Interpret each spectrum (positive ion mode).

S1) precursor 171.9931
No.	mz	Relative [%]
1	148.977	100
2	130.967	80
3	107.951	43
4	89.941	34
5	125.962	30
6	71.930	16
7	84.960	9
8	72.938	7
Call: Reads as inorganic or metal-containing ion. Eluted at 73 s.

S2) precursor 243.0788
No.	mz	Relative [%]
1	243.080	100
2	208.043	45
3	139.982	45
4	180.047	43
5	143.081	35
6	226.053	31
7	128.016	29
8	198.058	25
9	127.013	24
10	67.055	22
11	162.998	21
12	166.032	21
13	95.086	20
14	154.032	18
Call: Reads as iron adduct ion (FeC9H19N2O2+). This scan alone may not settle the call. Eluted at 74 s.

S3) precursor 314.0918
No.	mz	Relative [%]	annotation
1	136.062	100	C5H6N5+ protonated adenine
2	97.029	40	C5H5O2+
3	314.093	18	C11H16N5O4S+ (precursor)
4	91.055	5	C7H7+
5	57.071	5	C4H9+
6	164.057	4	C6H6N5O+
7	296.082	4	C11H14N5O3S+ (loss of H2O)
8	244.096	3
9	178.072	3
Call: Likely 5'-Deoxy-5'-(methylsulfinyl)adenosine, C[S+]([O-])CC1OC(n2cnc3c(N)ncnc32)C(O)C1O (C11H15N5O4S, [M+H]+). Likely class: 5'-deoxyribonucleosides. Eluted at 74 s.
Chance of each structure for C11H15N5O4S [M+H]+: 5'-Deoxy-5'-(methylsulfinyl)adenosine, C[S+]([O-])CC1OC(n2cnc3c(N)ncnc32)C(O)C1O 0.71; none of these 0.29

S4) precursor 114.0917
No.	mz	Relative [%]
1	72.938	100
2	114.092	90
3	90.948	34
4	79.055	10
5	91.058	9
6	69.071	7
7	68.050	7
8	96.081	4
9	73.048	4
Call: The ion is C6H12NO+. Eluted at 74 s.

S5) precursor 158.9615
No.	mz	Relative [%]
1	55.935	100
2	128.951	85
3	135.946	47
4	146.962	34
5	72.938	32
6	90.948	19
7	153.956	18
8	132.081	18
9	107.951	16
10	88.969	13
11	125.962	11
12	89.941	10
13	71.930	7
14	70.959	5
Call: Reads as inorganic or metal-containing ion. Eluted at 74 s.

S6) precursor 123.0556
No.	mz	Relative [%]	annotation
1	123.056	100	C6H7N2O+ (precursor)
2	95.050	21
3	80.050	20	C5H6N+ (loss of HNCO)
4	96.045	6	C5H6NO+ (loss of HCN)
5	67.055	2	C5H7+ (loss of CN2O)
6	53.039	2	C4H5+ (loss of C2H2N2O)
7	81.071	2
8	106.029	1	C6H4NO+ (loss of NH3)
9	105.045	1	C6H5N2+ (loss of H2O)
10	95.086	1
11	78.035	1
Call: The ion is C6H7N2O+. Likely class: Pyridines and derivatives. Eluted at 75 s.

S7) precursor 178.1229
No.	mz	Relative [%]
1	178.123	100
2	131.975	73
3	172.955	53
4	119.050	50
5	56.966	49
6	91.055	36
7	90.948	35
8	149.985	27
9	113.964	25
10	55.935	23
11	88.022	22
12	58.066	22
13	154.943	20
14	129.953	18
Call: Tentative composition C11H16NO+. This scan alone may not settle the call. Some main peaks are unassigned, so the spectrum may be mixed. Eluted at 75 s.

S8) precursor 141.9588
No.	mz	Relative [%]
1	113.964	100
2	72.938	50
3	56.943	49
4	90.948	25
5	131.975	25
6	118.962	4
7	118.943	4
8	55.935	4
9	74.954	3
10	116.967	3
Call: Reads as inorganic or metal-containing ion. Eluted at 75 s.

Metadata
Organism: Mus musculus
Acquired on: Q Exactive Plus
Run details: treatment: influenza A virus infection; material: plasma; extract: methanol-water then dichloromethane-methanol; health: influenza; method: C8 reverse phase, positive polarity, ddMS2, Q Exactive Plus; latitude and longitude as deposited: 35.19 N, 97.44 W
Title: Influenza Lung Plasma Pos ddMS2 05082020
